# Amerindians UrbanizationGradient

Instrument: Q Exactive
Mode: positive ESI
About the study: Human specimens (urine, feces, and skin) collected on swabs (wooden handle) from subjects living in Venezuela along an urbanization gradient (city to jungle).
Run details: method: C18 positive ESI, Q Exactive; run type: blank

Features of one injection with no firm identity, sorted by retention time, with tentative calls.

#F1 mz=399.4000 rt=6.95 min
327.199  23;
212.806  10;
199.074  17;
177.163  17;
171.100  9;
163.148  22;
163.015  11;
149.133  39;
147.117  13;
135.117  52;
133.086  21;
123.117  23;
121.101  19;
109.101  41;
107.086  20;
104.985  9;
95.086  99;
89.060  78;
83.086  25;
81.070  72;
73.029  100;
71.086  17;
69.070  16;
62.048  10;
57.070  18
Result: Tentative composition C29H51+. This scan alone may not settle the call.
Peak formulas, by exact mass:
- 57.070 = C4H9+
- 69.070 = C5H9+
- 71.086 = C5H11+
- 81.070 = C6H9+
- 83.086 = C6H11+
- 95.086 = C7H11+
- 107.086 = C8H11+
- 109.101 = C8H13+
- 123.117 = C9H15+
- 135.117 = C10H15+
- 147.117 = C11H15+
- 149.133 = C11H17+
- 163.148 = C12H19+
- 177.163 = C13H21+

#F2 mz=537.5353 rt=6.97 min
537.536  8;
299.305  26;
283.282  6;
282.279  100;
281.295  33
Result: [M+H]+ of C34H68N2O2; a weak lead is N-[2-(hexadecanoylamino)ethyl]hexadecanamide, CCCCCCCCCCCCCCCC(=O)NCCNC(=O)CCCCCCCCCCCCCCC or something close to it.
Peak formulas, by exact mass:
- 281.295 = C18H37N2+
- 282.279 = C18H36NO+
- 299.305 = C18H39N2O+
- 537.536 = C34H69N2O2+ (precursor)
Structure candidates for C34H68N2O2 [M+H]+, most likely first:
- N-[2-(hexadecanoylamino)ethyl]hexadecanamide, CCCCCCCCCCCCCCCC(=O)NCCNC(=O)CCCCCCCCCCCCCCC (68%)
- other (32%)

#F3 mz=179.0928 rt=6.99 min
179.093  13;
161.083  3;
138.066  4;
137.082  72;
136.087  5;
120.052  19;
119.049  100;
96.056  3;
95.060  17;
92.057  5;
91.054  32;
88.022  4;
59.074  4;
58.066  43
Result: The ion is C8H11N4O+.
Peak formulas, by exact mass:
- 58.066 = C3H8N+ loss of C5H3N3O
- 95.060 = C5H7N2+ loss of C3H4N2O
- 136.087 = C7H10N3+ loss of HNCO
- 137.082 = C6H9N4+ loss of C2H2O
- 138.066 = C6H8N3O+ loss of C2H3N
- 179.093 = C8H11N4O+ (precursor)

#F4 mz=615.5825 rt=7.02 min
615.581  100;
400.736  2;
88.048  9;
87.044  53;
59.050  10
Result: Tentative composition C38H76N2NaO2+. This ion alone may not settle the call.
Peak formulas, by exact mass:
- 59.050 = C3H7O+
- 87.044 = C4H7O2+
- 615.581 = C38H76N2NaO2+ (precursor)

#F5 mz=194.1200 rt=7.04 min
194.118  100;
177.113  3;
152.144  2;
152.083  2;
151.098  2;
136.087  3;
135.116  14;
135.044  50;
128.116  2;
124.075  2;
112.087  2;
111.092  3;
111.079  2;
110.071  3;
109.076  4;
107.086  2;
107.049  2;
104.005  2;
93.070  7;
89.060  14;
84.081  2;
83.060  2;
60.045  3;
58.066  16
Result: Ion C11H16NO2+, likely [M+H]+ of C11H15NO2; structure open.
Peak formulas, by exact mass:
- 58.066 = C3H8N+ loss of C8H8O2
- 60.045 = C2H6NO+ loss of C9H10O
- 84.081 = C5H10N+ loss of C6H6O2
- 93.070 = C7H9+ loss of C4H7NO2
- 107.049 = C7H7O+ loss of C4H9NO
- 107.086 = C8H11+ loss of C3H5NO2
- 135.044 = C8H7O2+ loss of C3H9N
- 135.116 = C10H15+ loss of CHNO2
- 194.118 = C11H16NO2+ (precursor)

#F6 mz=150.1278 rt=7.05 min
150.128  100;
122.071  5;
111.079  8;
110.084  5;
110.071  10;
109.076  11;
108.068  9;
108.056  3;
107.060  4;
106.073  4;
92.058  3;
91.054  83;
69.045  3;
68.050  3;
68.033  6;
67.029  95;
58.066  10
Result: The ion is C10H16N+.

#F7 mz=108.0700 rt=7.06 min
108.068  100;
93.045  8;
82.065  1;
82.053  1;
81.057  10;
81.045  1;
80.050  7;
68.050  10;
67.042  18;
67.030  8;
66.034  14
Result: Small ions: 93.045 C5H5N2+, 81.045 C4H5N2+, 80.050 C5H6N+, 68.050 C4H6N+, 67.030 C3H3N2+, 66.034 C4H4N+.

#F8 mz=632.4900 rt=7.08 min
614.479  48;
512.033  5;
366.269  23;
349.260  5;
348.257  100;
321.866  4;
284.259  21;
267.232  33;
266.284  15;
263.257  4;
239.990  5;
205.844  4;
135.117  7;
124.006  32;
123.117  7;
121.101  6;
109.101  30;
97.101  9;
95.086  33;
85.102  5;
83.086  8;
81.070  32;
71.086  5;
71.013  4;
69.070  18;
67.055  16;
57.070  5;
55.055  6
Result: Ion C35H70NO6S+, likely [M+H]+ of C35H69NO6S; structure open.
Peak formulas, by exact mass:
- 55.055 = C4H7+
- 57.070 = C4H9+
- 67.055 = C5H7+
- 69.070 = C5H9+
- 71.013 = C3H3O2+
- 71.086 = C5H11+
- 81.070 = C6H9+
- 83.086 = C6H11+
- 85.102 = C6H13+
- 95.086 = C7H11+
- 97.101 = C7H13+
- 109.101 = C8H13+
- 123.117 = C9H15+
- 124.006 = C2H6NO3S+
- 135.117 = C10H15+
- 266.284 = C18H36N+
- 267.232 = C17H31O2+
- 284.259 = C17H34NO2+
- 348.257 = C18H38NO3S+
- 366.269 = C18H40NO4S+
- 614.479 = C35H68NO5S+ loss of H2O
Structure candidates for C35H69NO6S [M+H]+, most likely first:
- CC(C)CCCCCCCCCCCCC(O)C(CS(=O)(=O)O)NC(=O)CC(=O)CCCCCCCCCCCC(C)C (in silico) (9%)
- CCCCCCCC=CCCCCCCC(O)C(=O)NC(CS(=O)(=O)O)C(O)CCCCCCCCCCCCCCC (in silico) (3%)
- other (88%)

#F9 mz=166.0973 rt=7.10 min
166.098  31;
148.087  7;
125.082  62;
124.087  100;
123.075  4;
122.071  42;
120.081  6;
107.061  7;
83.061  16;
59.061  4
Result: Ion C8H12N3O+, likely [M+H]+ of C8H11N3O; structure open.
Peak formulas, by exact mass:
- 59.061 = C2H7N2+ loss of C6H5NO
- 83.061 = C4H7N2+ loss of C4H5NO
- 107.061 = C6H7N2+ loss of C2H5NO
- 122.071 = C6H8N3+ loss of C2H4O
- 124.087 = C6H10N3+ loss of C2H2O
- 148.087 = C8H10N3+ loss of H2O
- 166.098 = C8H12N3O+ (precursor)
Structure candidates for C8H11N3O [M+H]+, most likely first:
- N-[(2-methylpyrimidin-4-yl)methyl]acetamide, CC(=O)NCc1ccnc(C)n1 (5%)
- CC(=O)Cc1cnc(C)nc1N (in silico) (5%)
- Cc1ncc(CCC=O)c(N)n1 (in silico) (3%)
- other (87%)

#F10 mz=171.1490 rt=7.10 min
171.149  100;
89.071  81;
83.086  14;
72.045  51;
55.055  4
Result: Ion C9H19N2O+, likely [M+H]+ of C9H18N2O; structure open.
Peak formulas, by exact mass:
- 55.055 = C4H7+ loss of C5H12N2O
- 72.045 = C3H6NO+ loss of C6H13N
- 83.086 = C6H11+ loss of C3H8N2O
- 89.071 = C3H9N2O+ loss of C6H10
- 171.149 = C9H19N2O+ (precursor)
Structure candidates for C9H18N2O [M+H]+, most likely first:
- 3-Cyclohexyl-1,1-dimethylurea, CN(C)C(=O)NC1CCCCC1 (28%)
- other (72%)

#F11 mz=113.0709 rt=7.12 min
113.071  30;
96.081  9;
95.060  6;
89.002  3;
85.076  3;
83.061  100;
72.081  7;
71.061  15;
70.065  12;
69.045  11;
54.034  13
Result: Ion C5H9N2O+, likely [M+H]+ of C5H8N2O; structure open.
Peak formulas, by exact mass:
- 54.034 = C3H4N+ loss of C2H5NO
- 69.045 = C3H5N2+ loss of C2H4O
- 70.065 = C4H8N+ loss of HNCO
- 71.061 = C3H7N2+ loss of C2H2O
- 83.061 = C4H7N2+ loss of CH2O
- 95.060 = C5H7N2+ loss of H2O
- 113.071 = C5H9N2O+ (precursor)

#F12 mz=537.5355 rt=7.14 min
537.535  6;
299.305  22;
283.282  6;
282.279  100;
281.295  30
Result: [M+H]+ of C34H68N2O2; a weak lead is N-[2-(hexadecanoylamino)ethyl]hexadecanamide, CCCCCCCCCCCCCCCC(=O)NCCNC(=O)CCCCCCCCCCCCCCC or something close to it.
Peak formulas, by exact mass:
- 281.295 = C18H37N2+
- 282.279 = C18H36NO+
- 299.305 = C18H39N2O+
- 537.535 = C34H69N2O2+ (precursor)
Structure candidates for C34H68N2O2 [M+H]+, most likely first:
- N-[2-(hexadecanoylamino)ethyl]hexadecanamide, CCCCCCCCCCCCCCCC(=O)NCCNC(=O)CCCCCCCCCCCCCCC (68%)
- other (32%)

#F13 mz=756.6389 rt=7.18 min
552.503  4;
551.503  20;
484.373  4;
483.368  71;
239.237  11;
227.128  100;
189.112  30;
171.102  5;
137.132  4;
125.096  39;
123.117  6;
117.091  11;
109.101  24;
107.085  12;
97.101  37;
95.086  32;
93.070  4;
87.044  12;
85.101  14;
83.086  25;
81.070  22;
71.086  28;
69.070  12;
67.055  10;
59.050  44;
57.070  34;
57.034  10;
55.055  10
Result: Tentative composition C44H86NO8+.
Peak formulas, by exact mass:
- 55.055 = C4H7+
- 57.034 = C3H5O+
- 57.070 = C4H9+
- 59.050 = C3H7O+
- 67.055 = C5H7+
- 69.070 = C5H9+
- 71.086 = C5H11+
- 81.070 = C6H9+
- 83.086 = C6H11+
- 85.101 = C6H13+
- 87.044 = C4H7O2+
- 93.070 = C7H9+
- 95.086 = C7H11+
- 97.101 = C7H13+
- 107.085 = C8H11+
- 109.101 = C8H13+
- 117.091 = C6H13O2+
- 123.117 = C9H15+
- 125.096 = C8H13O+
- 137.132 = C10H17+
- 171.102 = C9H15O3+
- 189.112 = C9H17O4+
- 227.128 = C12H19O4+
- 239.237 = C16H31O+
- 483.368 = C28H51O6+
- 551.503 = C35H67O4+

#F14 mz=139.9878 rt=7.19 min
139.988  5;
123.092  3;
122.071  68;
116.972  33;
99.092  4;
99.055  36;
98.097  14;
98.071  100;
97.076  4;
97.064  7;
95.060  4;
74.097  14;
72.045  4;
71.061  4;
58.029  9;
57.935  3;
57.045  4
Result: Likely inorganic or metal-containing ion. This scan alone may not settle the call.

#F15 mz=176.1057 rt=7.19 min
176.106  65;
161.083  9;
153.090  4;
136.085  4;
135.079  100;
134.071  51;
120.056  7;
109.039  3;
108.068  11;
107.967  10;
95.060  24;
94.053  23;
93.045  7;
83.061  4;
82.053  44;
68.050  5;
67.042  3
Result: Not annotated.

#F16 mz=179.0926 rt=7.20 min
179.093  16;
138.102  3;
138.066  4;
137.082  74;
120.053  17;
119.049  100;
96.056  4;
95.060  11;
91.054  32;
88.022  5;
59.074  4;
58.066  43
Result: The ion is C8H11N4O+.
Peak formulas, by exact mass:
- 58.066 = C3H8N+ loss of C5H3N3O
- 95.060 = C5H7N2+ loss of C3H4N2O
- 96.056 = C4H6N3+ loss of C4H5NO
- 137.082 = C6H9N4+ loss of C2H2O
- 138.066 = C6H8N3O+ loss of C2H3N
- 179.093 = C8H11N4O+ (precursor)

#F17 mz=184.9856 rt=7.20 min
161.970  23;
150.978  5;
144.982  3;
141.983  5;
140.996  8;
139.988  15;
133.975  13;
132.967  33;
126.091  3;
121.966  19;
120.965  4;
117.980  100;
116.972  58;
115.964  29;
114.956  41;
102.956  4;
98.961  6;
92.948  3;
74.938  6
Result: Likely inorganic or metal-containing ion.

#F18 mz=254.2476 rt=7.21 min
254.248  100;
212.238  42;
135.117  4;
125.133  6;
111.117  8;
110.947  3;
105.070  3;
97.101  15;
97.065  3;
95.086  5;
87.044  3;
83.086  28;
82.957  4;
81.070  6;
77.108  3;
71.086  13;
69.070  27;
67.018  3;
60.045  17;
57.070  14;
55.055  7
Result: Ion C16H32NO+, likely [M+H]+ of C16H31NO; structure open.
Peak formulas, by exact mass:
- 55.055 = C4H7+ loss of C12H25NO
- 57.070 = C4H9+ loss of C12H23NO
- 60.045 = C2H6NO+ loss of C14H26
- 67.018 = C4H3O+ loss of C12H29N
- 69.070 = C5H9+ loss of C11H23NO
- 71.086 = C5H11+ loss of C11H21NO
- 81.070 = C6H9+ loss of C10H23NO
- 83.086 = C6H11+ loss of C10H21NO
- 95.086 = C7H11+ loss of C9H21NO
- 97.065 = C6H9O+ loss of C10H23N
- 97.101 = C7H13+ loss of C9H19NO
- 105.070 = C8H9+ loss of C8H23NO
- 111.117 = C8H15+ loss of C8H17NO
- 125.133 = C9H17+ loss of C7H15NO
- 135.117 = C10H15+ loss of C6H17NO
- 212.238 = C14H30N+ loss of C2H2O
- 254.248 = C16H32NO+ (precursor)

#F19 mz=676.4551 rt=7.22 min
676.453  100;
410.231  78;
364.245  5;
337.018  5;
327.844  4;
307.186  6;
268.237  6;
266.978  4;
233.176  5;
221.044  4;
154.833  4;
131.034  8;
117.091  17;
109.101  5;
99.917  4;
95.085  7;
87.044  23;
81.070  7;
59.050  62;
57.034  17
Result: Small ions: 109.101 C8H13+, 95.085 C7H11+, 87.044 C4H7O2+, 81.070 C6H9+, 59.050 C3H7O+, 57.034 C3H5O+.
